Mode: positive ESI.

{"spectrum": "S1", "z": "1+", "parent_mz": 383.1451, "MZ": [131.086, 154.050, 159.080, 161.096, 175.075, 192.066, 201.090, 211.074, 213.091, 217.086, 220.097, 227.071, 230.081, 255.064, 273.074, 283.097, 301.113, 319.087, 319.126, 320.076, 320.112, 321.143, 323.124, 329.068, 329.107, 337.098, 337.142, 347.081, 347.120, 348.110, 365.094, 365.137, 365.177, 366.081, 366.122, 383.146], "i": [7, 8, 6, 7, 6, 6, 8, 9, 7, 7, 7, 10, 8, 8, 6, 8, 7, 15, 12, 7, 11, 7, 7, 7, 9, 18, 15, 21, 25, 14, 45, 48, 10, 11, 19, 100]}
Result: Precursor loses C2H4O2 to 323.124. By mass alone: 154.050 C7H8NO3+, 131.086 C10H11+. RT = 1.5 min

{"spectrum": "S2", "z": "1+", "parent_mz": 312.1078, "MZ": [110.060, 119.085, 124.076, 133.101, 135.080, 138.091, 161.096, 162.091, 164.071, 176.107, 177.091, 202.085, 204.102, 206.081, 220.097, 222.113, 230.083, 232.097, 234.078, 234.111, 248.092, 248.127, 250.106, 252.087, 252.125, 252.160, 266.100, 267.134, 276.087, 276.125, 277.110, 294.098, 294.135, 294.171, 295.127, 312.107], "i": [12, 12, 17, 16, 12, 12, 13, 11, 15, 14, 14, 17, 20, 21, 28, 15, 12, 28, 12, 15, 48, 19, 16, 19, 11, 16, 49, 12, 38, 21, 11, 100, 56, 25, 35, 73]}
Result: Ion C14H18NO7+, likely [M+H]+ of C14H17NO7; structure open. (p = 0.84). RT = 2.9 min.
Peaks: m/z 110.060 C6H8NO+; m/z 119.085 C9H11+; m/z 124.076 C7H10NO+; m/z 133.101 C10H13+; m/z 135.080 C9H11O+; m/z 138.091 C8H12NO+; m/z 161.096 C11H13O+; m/z 162.091 C10H12NO+; m/z 164.071 C9H10NO2+; m/z 176.107 C11H14NO+; m/z 177.091 C11H13O2+; m/z 204.102 C12H14NO2+; m/z 206.081 C11H12NO3+; m/z 220.097 C12H14NO3+ loss of C2H4O4; m/z 222.113 C12H16NO3+ loss of C2H2O4; m/z 232.097 C13H14NO3+ loss of CH4O4; m/z 248.092 C13H14NO4+ loss of CH2O2 + H2O; m/z 252.087 C12H14NO5+ loss of C2H4O2; m/z 276.087 C14H14NO5+ loss of 2 H2O; m/z 294.098 C14H16NO6+ loss of H2O; m/z 312.107 C14H18NO7+ precursor

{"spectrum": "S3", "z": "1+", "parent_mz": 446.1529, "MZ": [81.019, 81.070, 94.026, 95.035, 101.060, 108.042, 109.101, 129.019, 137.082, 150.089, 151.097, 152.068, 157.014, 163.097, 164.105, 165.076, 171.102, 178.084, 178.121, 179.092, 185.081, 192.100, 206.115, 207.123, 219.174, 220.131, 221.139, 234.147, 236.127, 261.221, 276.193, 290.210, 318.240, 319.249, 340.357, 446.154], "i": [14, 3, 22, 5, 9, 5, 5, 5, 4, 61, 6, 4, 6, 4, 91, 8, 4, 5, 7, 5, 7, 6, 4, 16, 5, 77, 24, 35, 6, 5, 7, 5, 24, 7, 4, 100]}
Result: By mass alone: 157.014 C6H5O5+, 129.019 C5H5O4+, 109.101 C8H13+, 101.060 C5H9O2+. RT = 10.8 min

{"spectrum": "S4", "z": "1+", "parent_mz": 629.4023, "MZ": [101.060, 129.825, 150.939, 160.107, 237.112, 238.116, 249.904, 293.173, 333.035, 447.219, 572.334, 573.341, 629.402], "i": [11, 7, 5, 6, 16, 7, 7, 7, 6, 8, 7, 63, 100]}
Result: Ion formula probably C35H58NaO8+. (p = 0.87). RT = 11.8 min.
Peaks: m/z 101.060 C5H9O2+; m/z 237.112 C13H17O4+; m/z 293.173 C15H26NaO4+; m/z 572.334 C31H49NaO8+•; m/z 573.341 C31H50NaO8+ loss of C4H8; m/z 629.402 C35H58NaO8+ precursor

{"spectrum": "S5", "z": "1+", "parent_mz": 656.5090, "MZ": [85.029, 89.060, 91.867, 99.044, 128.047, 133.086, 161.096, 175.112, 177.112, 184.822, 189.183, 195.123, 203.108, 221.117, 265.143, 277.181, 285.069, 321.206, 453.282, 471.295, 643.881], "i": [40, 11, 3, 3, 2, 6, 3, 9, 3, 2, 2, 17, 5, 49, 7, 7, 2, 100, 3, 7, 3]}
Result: Ranked ion formulas (unconfirmed): C37H70NO8+ 0.71. If C37H70NO8+: assigned ions: 471.295 C25H43O8+, 321.206 C19H29O4+, 265.143 C15H21O4+, 221.117 C13H17O3+, 195.123 C8H19O5+, 175.112 C12H15O+, 85.029 C4H5O2+. RT = 11.9 min

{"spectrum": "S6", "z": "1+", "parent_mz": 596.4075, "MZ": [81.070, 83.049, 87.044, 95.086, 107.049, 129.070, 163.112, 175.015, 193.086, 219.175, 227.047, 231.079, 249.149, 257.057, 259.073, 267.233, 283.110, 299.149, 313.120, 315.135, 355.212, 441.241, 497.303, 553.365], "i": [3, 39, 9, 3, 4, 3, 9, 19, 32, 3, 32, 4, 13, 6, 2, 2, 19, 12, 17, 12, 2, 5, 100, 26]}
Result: Ranked ion formulas (unconfirmed): C33H59NO6P+ 0.86. The first would be C33H58NO6P as [M+H]+. If C33H59NO6P+: assigned ions: 553.365 C31H54O6P+, 497.303 C27H46O6P+, 441.241 C23H38O6P+, 315.135 C15H24O5P+, 313.120 C15H22O5P+, 283.110 C14H20O4P+, 257.057 C11H14O5P+, 249.149 C15H21O3+, 227.047 C10H12O4P+, 193.086 C11H13O3+, 175.015 C6H8O4P+, 163.112 C11H15O+, 107.049 C7H7O+, 87.044 C4H7O2+, 83.049 C5H7O+. RT = 12.1 min

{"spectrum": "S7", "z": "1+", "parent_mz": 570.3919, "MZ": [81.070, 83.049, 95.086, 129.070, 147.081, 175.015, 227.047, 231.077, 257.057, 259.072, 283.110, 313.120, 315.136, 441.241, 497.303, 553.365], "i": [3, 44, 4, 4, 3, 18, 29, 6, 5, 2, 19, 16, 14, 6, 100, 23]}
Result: Precursor loses NH3 to 553.365. Ranked ion formulas (unconfirmed): C31H57NO6P+ 0.51. If C31H57NO6P+: main product ions: 553.365 C31H54O6P+, 497.303 C27H46O6P+, 441.241 C23H38O6P+, 315.136 C15H24O5P+, 313.120 C15H22O5P+, 283.110 C14H20O4P+, 257.057 C11H14O5P+, 231.077 C10H16O4P+, 227.047 C10H12O4P+, 175.015 C6H8O4P+, 83.049 C5H7O+. RT = 12.1 min

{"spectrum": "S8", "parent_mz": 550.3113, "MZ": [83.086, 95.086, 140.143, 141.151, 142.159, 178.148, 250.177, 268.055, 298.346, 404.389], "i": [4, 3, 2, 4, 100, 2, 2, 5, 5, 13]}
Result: Ranked ion formulas (unconfirmed): C24H50NNaO9P+ 0.78. The first would be C24H50NO9P as [M+Na]+. If C24H50NNaO9P+: fragments: 298.346 C20H44N+, 268.055 C6H16NNaO7P+, 142.159 C9H20N+. RT = 12.2 min

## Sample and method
Source given for the study: environmental samples
Mass spectrometer: Q Exactive
Method: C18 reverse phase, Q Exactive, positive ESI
Extract: solid phase extraction (PPL), methanol
Material: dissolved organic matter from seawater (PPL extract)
Data set: Lab ETNP 2017 and 2018
Accession: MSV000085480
